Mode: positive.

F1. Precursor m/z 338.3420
major [> 20 %]: 81.070 [C6H9+],83.086 [C6H11+],95.086 [C7H11+],97.101 [C7H13+],109.101 [C8H13+],121.102 [C9H13+],135.117 [C10H15+],303.305 [C22H39+ (H2O + NH3 lost)],321.316 [C22H41O+ (NH3 lost)],338.342 [C22H44NO+ precursor]
minor [≤ 20 %]: 79.054 [C6H7+],83.049 [C5H7O+],85.101 [C6H13+],86.060 [C4H8NO+],93.070 [C7H9+],97.065 [C6H9O+],100.076 [C5H10NO+],107.086 [C8H11+],111.080 [C7H11O+],111.117 [C8H15+],114.091 [C6H12NO+],123.117 [C9H15+],125.096 [C8H13O+],139.111 [C9H15O+ (C13H29N lost)],145.102,149.133 [C11H17+ (C11H27NO lost)],163.148 [C12H19+ (C10H25NO lost)],171.117,254.248 [C16H32NO+ (C6H12 lost)],303.159,320.116,320.155,320.191,320.903,321.133,321.168
Result: Ion C22H44NO+, likely [M+H]+ of C22H43NO; structure open. It comes off at 0.1 min.

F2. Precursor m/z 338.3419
major [> 20 %]: 81.070 [C6H9+],83.086 [C6H11+],95.086 [C7H11+],97.101 [C7H13+],107.086 [C8H11+],109.101 [C8H13+],111.117 [C8H15+],121.102 [C9H13+],135.117 [C10H15+],149.133 [C11H17+ (C11H27NO lost)],303.305 [C22H39+ (H2O + NH3 lost)],321.316 [C22H41O+ (NH3 lost)],338.342 [C22H44NO+ precursor]
minor [≤ 20 %]: 79.055 [C6H7+],85.102 [C6H13+],86.060 [C4H8NO+],93.070 [C7H9+],97.065 [C6H9O+],100.076 [C5H10NO+],111.081 [C7H11O+],114.092 [C6H12NO+],123.117 [C9H15+],128.107 [C7H14NO+],139.112 [C9H15O+ (C13H29N lost)],142.123 [C8H16NO+ (C14H28 lost)],153.128 [C10H17O+ (C12H27N lost)],163.148 [C12H19+ (C10H25NO lost)],175.074,175.111,274.154,292.125,302.146,320.118,320.155,321.134,321.169
Result: Ion C22H44NO+, likely [M+H]+ of C22H43NO; structure open. It comes off at 0.2 min.

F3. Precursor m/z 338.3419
major [> 20 %]: 81.070 [C6H9+],83.086 [C6H11+],95.086 [C7H11+],97.101 [C7H13+],111.117 [C8H15+],121.101 [C9H13+],135.117 [C10H15+],321.316 [C22H41O+ (NH3 lost)],338.342 [C22H44NO+ precursor]
minor [≤ 20 %]: 83.049 [C5H7O+],85.101 [C6H13+],93.070 [C7H9+],97.065 [C6H9O+],100.076 [C5H10NO+],107.086 [C8H11+],109.102 [C8H13+],111.080 [C7H11O+],114.091 [C6H12NO+],123.117 [C9H15+],125.096 [C8H13O+],125.133 [C9H17+],128.107 [C7H14NO+],139.112 [C9H15O+ (C13H29N lost)],142.123 [C8H16NO+ (C14H28 lost)],149.133 [C11H17+ (C11H27NO lost)],163.149 [C12H19+ (C10H25NO lost)],240.232 [C15H30NO+ (C7H14 lost)],274.149,292.160,303.160,303.305 [C22H39+ (H2O + NH3 lost)],320.114,320.155,320.904,321.134,321.169
Result: Ion C22H44NO+, likely [M+H]+ of C22H43NO; structure open. It comes off at 0.3 min.

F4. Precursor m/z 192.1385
major [> 20 %]: 192.139 [C12H18NO+ precursor]
minor [≤ 20 %]: 98.060,98.096,100.025,100.076 [C5H10NO+ (C7H8 lost)],100.112 [C6H14N+ (C6H4O lost)],105.004,110.009,118.087,119.049 [C8H7O+ (C4H11N lost)],128.019,132.890,132.903,146.030,146.097 [C10H12N+ (C2H6O lost)],150.901,160.087,172.157,174.091,174.127,174.149
Result: Composition C12H18NO+; not identified further. Likely class: Benzene and substituted derivatives. A better scan would help confirm this. It comes off at 0.6 min.

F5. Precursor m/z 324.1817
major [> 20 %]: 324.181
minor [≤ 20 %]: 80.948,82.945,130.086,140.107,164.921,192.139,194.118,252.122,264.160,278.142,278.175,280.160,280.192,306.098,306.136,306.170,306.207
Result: Tentative composition C17H26NO5+. A better scan would help confirm this. It comes off at 0.7 min.

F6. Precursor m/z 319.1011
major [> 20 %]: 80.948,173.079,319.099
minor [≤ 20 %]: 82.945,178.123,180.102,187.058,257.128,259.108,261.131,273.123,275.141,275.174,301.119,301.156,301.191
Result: Tentative composition C11H20NaO9+. A better scan would help confirm this. It comes off at 0.7 min.

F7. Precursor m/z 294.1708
major [> 20 %]: 294.171 [C16H24NO4+ precursor]
minor [≤ 20 %]: 80.948,82.945,194.118 [C11H16NO2+ (C5H8O2 lost)],208.134 [C12H18NO2+ (C4H6O2 lost)],216.138 [C14H18NO+ (C2H6O3 lost)],220.133 [C13H18NO2+ (C3H6O2 lost)],230.154 [C15H20NO+ (CH2O2 + H2O lost)],232.133 [C14H18NO2+ (C2H6O2 lost)],234.149 [C14H20NO2+ (C2H4O2 lost)],248.165 [C15H22NO2+ (CH2O2 lost)],258.111,276.124,276.160 [C16H22NO3+ (H2O lost)]
Result: Tentative composition C16H24NO4+. A better scan would help confirm this. It comes off at 0.7 min.

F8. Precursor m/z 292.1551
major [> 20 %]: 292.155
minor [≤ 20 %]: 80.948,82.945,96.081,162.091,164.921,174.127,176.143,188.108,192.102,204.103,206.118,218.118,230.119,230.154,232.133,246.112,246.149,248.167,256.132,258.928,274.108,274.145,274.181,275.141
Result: Tentative composition C16H22NO4+. A better scan would help confirm this. It comes off at 0.8 min.

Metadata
Source given for the study: environmental samples
Instrument: Q Exactive
Study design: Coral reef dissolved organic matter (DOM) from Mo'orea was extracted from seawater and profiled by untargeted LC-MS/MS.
Setting: coral reef, Mo'orea
Material: seawater DOM (PPL extract)
Method: Q Exactive LC-MS/MS, PPL extract
Dataset: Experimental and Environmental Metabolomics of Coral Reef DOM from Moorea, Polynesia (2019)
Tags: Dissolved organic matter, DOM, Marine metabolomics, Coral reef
